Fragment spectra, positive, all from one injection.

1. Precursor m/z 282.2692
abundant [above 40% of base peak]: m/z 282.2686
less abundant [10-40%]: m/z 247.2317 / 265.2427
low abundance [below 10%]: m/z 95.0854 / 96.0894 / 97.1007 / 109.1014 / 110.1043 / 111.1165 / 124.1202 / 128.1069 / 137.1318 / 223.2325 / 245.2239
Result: Mass differences fit NH3 to 265.2427. Retention 1295 s.

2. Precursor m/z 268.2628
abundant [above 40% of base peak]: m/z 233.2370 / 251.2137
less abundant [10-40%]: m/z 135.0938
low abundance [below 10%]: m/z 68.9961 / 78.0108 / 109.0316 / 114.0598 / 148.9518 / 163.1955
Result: Composition C17H34NO+; not identified further. This scan alone may not settle the call. Some main peaks are unassigned, so the spectrum may be mixed. Retention 1296 s.

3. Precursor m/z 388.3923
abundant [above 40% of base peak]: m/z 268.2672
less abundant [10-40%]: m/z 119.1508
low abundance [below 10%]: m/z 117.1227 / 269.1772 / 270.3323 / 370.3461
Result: Best ion formula, uncertain: C27H50N+. Some main peaks are unassigned, so the spectrum may be mixed. Retention 1303 s.

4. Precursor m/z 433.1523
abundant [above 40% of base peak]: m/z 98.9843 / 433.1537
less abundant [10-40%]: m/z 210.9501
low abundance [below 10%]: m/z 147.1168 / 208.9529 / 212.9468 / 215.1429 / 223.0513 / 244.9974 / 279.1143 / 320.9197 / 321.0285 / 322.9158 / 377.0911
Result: Mass differences fit C4H8 to 377.0911. Fragments with one fitting formula: 147.1168 C11H15+. Retention 1306 s.

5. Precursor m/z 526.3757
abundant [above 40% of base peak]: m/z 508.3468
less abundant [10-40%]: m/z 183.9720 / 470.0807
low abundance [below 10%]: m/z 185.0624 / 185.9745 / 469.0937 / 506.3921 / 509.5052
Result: Composition C26H55NO7P+; not identified further. The selected precursor is its M+2 isotope peak. Retention 1356 s.

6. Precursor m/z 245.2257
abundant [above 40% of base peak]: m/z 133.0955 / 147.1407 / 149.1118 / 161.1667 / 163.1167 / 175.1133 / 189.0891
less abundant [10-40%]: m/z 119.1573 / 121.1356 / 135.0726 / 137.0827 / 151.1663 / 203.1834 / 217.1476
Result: Composition C18H29+; not identified further. This scan alone may not settle the call. Some main peaks are unassigned, so the spectrum may be mixed. Retention 1366 s.

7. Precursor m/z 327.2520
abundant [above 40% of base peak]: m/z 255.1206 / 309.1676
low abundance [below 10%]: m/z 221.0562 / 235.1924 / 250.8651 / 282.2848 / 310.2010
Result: Composition C19H35O4+; not identified further. This scan alone may not settle the call. Some main peaks are unassigned, so the spectrum may be mixed. Retention 1367 s.

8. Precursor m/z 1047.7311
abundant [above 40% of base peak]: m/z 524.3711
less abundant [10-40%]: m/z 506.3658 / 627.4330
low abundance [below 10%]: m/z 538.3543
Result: Composition C52H109N2O14P2+; not identified further. Another ion of the same compound would help confirm this. Some main peaks are unassigned, so the spectrum may be mixed. Retention 1373 s.

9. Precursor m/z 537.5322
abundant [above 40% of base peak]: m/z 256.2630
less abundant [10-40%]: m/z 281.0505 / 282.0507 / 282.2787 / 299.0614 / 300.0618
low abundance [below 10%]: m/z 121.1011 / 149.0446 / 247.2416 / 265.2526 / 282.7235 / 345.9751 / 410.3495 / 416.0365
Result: Candidate ion formulas, none certain: C34H69N2O2+ (score 0.08, explains 46%). Retention 1386 s.

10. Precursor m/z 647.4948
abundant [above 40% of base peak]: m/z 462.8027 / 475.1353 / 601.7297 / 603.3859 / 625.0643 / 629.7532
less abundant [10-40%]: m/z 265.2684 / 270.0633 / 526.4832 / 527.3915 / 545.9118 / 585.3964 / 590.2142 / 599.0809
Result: Best ion formula, uncertain: C36H68N2NaO6+. Another ion of the same compound would help confirm this. Some main peaks are unassigned, so the spectrum may be mixed. Retention 1397 s.

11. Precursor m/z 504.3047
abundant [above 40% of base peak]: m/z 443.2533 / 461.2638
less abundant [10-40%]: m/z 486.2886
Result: A weak lead: LPE 18:0, C23H48NO7P, [M+Na]+. Retention 1399 s.
Annotated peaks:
  461.2638 = C21H43NaO7P+ (C2H5N lost)
  443.2533 = C21H41NaO6P+ (C2H7NO lost)

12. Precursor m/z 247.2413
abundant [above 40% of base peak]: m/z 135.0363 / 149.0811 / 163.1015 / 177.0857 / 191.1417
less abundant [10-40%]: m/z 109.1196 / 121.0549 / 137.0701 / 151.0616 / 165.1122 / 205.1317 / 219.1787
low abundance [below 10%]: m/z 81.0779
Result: Composition C18H31+; not identified further. This scan alone may not settle the call. Some main peaks are unassigned, so the spectrum may be mixed. Retention 1424 s.

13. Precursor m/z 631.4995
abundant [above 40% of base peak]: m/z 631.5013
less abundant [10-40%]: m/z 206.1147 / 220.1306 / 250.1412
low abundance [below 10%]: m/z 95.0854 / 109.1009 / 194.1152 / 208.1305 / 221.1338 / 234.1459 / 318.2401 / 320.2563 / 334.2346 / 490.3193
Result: Fragments with one fitting formula: 109.1009 C8H13+, 95.0854 C7H11+. Retention 1430 s.

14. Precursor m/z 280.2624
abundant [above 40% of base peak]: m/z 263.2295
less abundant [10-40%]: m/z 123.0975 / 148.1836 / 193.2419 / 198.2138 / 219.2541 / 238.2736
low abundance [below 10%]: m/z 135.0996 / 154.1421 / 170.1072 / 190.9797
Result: Best ion formula, uncertain: C18H34NO+. Some main peaks are unassigned, so the spectrum may be mixed. Retention 1457 s.

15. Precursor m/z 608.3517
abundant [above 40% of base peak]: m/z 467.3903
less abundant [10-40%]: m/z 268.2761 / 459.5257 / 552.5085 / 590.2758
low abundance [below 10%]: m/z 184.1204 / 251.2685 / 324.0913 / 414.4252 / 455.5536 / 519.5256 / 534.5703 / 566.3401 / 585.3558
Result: A weak lead: PS 23:1, C29H54NO10P, [M+H]+. This scan alone may not settle the call. Retention 1458 s.

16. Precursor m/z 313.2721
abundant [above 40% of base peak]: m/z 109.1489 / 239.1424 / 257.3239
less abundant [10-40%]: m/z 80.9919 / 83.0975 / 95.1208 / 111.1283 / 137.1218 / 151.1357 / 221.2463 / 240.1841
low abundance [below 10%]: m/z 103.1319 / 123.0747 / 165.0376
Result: Composition C19H37O3+; not identified further. This scan alone may not settle the call. Some main peaks are unassigned, so the spectrum may be mixed. Retention 1463 s.

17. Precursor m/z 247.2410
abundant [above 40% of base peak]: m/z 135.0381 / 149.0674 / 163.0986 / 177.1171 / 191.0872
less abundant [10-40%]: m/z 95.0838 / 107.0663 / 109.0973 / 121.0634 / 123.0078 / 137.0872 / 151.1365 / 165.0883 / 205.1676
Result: Composition C18H31+; not identified further. This scan alone may not settle the call. Some main peaks are unassigned, so the spectrum may be mixed. Retention 1489 s.

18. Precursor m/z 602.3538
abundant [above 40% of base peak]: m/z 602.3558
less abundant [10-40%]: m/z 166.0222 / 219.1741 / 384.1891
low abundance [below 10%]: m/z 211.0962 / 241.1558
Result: Likely Cn1c(=O)n(Cc2cc(C(C)(C)C)c(O)c(C(C)(C)C)c2)c(=O)n(Cc2cc(C(C)(C)C)c(O)c(C(C)(C)C)c2)c1=O (C34H49N3O5, [M+Na]+). Class: Benzene and substituted derivatives. Retention 1490 s.
Ranked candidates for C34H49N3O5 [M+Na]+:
  Cn1c(=O)n(Cc2cc(C(C)(C)C)c(O)c(C(C)(C)C)c2)c(=O)n(Cc2cc(C(C)(C)C)c(O)c(C(C)(C)C)c2)c1=O: 0.77
  something else: 0.23
Annotated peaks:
  602.3558 = C34H49N3NaO5+ (precursor)
  384.1891 = C19H27N3NaO4+
  241.1558 = C15H22NaO+
  219.1741 = C15H23O+
  166.0222 = C4H5N3NaO3+

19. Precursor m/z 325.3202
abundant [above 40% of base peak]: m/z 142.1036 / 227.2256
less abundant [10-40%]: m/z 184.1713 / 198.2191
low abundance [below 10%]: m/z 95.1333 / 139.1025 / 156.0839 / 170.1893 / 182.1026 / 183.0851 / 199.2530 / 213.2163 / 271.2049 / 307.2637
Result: Composition C20H41N2O+; not identified further. This scan alone may not settle the call. Retention 1503 s.

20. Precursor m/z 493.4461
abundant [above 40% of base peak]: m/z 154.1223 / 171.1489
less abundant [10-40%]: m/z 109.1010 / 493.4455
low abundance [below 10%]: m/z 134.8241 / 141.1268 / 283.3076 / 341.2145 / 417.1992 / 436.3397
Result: Candidate ion formulas, none certain: C29H57N4O2+ (score 0.57, explains 69%). The first would be C29H56N4O2 as [M+H]+. Under C29H57N4O2+: fragment formulas: 171.1489 C9H19N2O+, 154.1223 C9H16NO+, 141.1268 C9H17O+, 109.1010 C8H13+. Retention 1516 s.

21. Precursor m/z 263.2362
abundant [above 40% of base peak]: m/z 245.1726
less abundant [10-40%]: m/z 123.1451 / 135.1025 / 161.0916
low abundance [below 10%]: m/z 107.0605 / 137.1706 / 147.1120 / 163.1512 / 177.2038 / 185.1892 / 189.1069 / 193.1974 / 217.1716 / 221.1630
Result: Composition C18H31O+; not identified further. This scan alone may not settle the call. Some main peaks are unassigned, so the spectrum may be mixed. Retention 1524 s.

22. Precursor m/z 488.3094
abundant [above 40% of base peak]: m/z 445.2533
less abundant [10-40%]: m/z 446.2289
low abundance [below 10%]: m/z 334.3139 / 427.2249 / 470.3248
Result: Composition C23H48NNaO6P+; not identified further. This scan alone may not settle the call. Retention 1549 s.

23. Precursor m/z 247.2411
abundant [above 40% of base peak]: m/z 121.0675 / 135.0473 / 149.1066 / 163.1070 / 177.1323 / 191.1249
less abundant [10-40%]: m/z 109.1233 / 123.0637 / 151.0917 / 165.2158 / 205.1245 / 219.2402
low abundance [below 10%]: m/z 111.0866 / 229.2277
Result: Composition C18H31+; not identified further. This scan alone may not settle the call. Some main peaks are unassigned, so the spectrum may be mixed. Retention 1553 s.

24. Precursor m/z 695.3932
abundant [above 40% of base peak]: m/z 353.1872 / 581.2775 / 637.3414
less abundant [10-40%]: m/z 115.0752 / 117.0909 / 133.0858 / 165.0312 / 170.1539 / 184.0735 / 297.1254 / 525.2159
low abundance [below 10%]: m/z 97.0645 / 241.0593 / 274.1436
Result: Fragments with one fitting formula: 170.1539 C10H20NO+, 133.0858 C6H13O3+, 117.0909 C6H13O2+, 115.0752 C6H11O2+. Retention 1554 s.

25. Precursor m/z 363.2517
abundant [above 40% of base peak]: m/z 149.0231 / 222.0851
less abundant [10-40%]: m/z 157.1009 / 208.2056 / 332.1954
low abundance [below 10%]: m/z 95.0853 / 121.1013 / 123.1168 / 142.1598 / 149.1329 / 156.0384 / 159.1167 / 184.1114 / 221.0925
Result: Composition C22H35O4+; not identified further. This scan alone may not settle the call. Retention 1560 s.

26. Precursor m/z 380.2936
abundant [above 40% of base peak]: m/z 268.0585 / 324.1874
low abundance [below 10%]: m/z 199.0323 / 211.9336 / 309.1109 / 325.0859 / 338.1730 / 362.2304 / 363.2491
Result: Composition C26H38NO+; not identified further. This scan alone may not settle the call. Some main peaks are unassigned, so the spectrum may be mixed. Retention 1574 s.

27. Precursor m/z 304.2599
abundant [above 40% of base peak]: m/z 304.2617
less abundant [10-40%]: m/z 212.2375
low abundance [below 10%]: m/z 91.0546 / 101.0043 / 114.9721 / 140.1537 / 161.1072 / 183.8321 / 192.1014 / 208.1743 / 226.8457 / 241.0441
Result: Composition C18H35NNaO+; not identified further. Another ion of the same compound would help confirm this. Retention 1584 s.

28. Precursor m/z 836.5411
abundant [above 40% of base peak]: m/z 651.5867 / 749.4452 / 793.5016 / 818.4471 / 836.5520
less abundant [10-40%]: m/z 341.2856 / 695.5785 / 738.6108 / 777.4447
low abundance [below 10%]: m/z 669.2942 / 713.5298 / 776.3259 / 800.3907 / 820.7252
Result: Composition C46H79NO10P+; not identified further. This scan alone may not settle the call. Retention 1595 s.

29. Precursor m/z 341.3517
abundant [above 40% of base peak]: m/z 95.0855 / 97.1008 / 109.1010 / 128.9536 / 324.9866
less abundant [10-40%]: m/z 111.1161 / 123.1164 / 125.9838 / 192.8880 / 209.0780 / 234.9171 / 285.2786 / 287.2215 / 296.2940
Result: Best ion formula, uncertain: C21H45N2O+. Retention 1601 s.

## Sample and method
Organism: Mus musculus
Acquired on: LTQ Orbitrap Velos
Strain: C57BL/6J
Extract: MPLEx chloroform/methanol, lipid phase
Method: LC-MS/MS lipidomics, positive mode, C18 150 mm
Time: 6 days
Treatment: West Nile virus E218A mutant
Material: brain cortex
Title: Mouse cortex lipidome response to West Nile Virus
